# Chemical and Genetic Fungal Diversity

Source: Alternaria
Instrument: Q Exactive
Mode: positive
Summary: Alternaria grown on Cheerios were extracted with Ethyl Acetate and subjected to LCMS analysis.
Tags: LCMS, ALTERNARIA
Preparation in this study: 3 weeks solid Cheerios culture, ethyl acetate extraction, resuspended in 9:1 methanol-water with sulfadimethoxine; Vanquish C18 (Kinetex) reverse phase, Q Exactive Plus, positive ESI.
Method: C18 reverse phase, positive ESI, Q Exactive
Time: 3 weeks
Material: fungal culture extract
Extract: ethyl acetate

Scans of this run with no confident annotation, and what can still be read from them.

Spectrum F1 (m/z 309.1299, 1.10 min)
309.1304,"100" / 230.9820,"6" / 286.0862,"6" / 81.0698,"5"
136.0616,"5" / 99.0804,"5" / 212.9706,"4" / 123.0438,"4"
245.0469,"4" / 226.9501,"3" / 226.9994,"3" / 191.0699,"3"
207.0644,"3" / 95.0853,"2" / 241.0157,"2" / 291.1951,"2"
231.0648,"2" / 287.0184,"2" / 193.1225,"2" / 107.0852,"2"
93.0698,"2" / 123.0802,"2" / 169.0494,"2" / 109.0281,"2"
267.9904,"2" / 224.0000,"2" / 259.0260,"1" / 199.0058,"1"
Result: Best ion formula, uncertain: C14H22NaO6+. A better scan would help confirm this.

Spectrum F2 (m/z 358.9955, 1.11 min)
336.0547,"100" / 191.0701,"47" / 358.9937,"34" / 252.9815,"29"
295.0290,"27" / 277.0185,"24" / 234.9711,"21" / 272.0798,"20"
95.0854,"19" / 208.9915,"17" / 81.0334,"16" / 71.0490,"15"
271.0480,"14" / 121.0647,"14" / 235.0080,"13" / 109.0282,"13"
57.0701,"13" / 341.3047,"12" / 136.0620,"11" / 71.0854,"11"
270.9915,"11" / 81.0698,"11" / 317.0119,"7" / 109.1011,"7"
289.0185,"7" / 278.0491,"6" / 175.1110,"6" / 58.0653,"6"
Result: Ion C12H14Cl2KN2O4+, likely [M+K]+ of C12H14Cl2N2O4; structure open. This ion alone may not settle the call.
Peaks: 358.9937: C12H14Cl2KN2O4+ (precursor); 270.9915: C12H9Cl2O3+ loss of H5KN2O; 252.9815: C12H7Cl2O2+; 208.9915: C11H7Cl2+; 191.0701: C11H11O3+; 136.0620: C7H8N2O+•; 121.0647: C8H9O+; 109.1011: C8H13+; 109.0282: C6H5O2+; 95.0854: C7H11+; 81.0698: C6H9+; 81.0334: C5H5O+; 71.0854: C5H11+; 71.0490: C4H7O+; 58.0653: C3H8N+; 57.0701: C4H9+

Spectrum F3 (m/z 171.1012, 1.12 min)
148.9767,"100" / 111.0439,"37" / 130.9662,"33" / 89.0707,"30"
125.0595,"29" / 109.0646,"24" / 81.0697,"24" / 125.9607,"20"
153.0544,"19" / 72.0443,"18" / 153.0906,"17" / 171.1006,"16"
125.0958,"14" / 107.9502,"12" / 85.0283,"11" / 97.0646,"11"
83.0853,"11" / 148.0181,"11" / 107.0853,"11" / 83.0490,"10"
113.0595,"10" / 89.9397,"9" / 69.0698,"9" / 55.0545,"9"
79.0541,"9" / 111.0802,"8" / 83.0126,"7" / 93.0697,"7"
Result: Ion C9H15O3+, likely [M+H]+ of C9H14O3; structure open.
